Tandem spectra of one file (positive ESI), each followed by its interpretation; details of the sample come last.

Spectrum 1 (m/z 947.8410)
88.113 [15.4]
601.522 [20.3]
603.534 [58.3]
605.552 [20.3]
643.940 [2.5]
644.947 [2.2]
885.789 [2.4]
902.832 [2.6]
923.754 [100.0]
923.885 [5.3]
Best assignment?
Best ion formula, uncertain: C63H111O5+. Observed at 637 s.

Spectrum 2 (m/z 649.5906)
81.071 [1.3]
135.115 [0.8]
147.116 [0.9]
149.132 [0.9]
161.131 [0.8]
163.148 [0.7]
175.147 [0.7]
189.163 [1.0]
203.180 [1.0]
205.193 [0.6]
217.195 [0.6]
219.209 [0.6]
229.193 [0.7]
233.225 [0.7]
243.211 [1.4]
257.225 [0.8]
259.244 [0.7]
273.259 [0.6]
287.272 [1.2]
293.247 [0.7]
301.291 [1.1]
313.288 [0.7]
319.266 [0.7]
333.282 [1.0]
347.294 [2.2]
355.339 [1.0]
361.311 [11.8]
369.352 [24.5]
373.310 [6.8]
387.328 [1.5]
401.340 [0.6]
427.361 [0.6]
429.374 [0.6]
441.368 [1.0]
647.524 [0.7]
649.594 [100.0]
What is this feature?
Tentatively the lipid CE 18:2 (C45H76O2, [M+H]+). Observed at 638 s.
Peak assignments: 649.594 C45H77O2+ (precursor); 387.328 C26H43O2+; 373.310 C25H41O2+; 369.352 C27H45+; 361.311 C24H41O2+; 347.294 C23H39O2+; 287.272 C21H35+; 243.211 C18H27+; 203.180 C15H23+; 189.163 C14H21+; 81.071 C6H9+

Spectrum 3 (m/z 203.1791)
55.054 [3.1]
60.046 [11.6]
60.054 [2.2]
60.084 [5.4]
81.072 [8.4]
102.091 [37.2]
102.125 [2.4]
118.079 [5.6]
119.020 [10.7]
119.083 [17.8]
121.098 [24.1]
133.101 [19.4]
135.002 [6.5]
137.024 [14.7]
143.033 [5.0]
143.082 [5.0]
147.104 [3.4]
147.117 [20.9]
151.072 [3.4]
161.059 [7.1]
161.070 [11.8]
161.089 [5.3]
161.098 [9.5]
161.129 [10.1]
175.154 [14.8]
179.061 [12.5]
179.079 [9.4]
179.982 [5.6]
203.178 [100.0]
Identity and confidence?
Possibly a dimer of the ion at 102.091. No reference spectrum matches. No formula scored well. Precursor loses C4H8 to 147.117. By mass alone: 147.117 C11H15+, 133.101 C10H13+, 55.054 C4H7+. Observed at 641 s.

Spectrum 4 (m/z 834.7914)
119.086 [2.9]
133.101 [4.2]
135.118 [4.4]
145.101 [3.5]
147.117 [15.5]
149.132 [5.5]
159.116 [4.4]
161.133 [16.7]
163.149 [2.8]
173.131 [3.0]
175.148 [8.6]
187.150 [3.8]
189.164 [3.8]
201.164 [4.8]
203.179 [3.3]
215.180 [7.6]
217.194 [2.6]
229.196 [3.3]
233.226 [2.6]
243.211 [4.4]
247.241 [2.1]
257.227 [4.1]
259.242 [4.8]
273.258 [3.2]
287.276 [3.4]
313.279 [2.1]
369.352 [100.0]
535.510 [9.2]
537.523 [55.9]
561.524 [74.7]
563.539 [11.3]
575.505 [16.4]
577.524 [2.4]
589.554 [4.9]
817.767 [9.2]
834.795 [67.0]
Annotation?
Ion C53H104NO5+, likely [M+NH4]+ of C53H100O5; structure open. Likely class: Glycerolipids. Observed at 643 s.
Peak assignments: 834.795 C53H104NO5+ (precursor); 817.767 C53H101O5+ (loss of NH3); 589.554 C39H73O3+; 563.539 C37H71O3+; 561.524 C37H69O3+; 537.523 C35H69O3+; 535.510 C35H67O3+; 369.352 C27H45+; 259.242 C19H31+; 257.227 C19H29+; 243.211 C18H27+; 215.180 C16H23+; 201.164 C15H21+; 175.148 C13H19+; 161.133 C12H17+; 159.116 C12H15+; 149.132 C11H17+; 147.117 C11H15+; 133.101 C10H13+

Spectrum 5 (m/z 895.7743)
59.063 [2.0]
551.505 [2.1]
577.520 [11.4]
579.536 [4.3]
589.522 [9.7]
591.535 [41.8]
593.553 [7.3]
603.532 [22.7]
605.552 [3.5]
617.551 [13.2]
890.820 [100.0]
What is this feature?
Ion formula C56H104NaO6+; adduct and structure open. Another ion of the same compound would help confirm this. Observed at 644 s.

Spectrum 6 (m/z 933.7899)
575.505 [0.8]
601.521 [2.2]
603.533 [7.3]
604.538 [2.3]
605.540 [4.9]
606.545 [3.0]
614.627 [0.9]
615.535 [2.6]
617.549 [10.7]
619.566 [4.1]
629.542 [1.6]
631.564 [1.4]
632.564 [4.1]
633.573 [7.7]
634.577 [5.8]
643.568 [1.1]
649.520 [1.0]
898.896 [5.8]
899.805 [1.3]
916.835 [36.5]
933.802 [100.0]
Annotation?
Best ion formula, uncertain: C61H105O6+. Observed at 645 s.

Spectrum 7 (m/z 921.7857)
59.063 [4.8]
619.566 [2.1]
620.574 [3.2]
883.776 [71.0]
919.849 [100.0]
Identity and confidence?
Best ion formula, uncertain: C58H106NaO6+. This scan alone may not settle the call. Observed at 647 s.

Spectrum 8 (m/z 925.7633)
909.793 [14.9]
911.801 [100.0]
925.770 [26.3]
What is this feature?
Ion formula C57H106KO6+; adduct and structure open. Another ion of the same compound would help confirm this. Much of the strong signal is not assigned to this ion. Observed at 649 s.

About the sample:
Method: QTOF positive mode
Run type: pooled QC
Title: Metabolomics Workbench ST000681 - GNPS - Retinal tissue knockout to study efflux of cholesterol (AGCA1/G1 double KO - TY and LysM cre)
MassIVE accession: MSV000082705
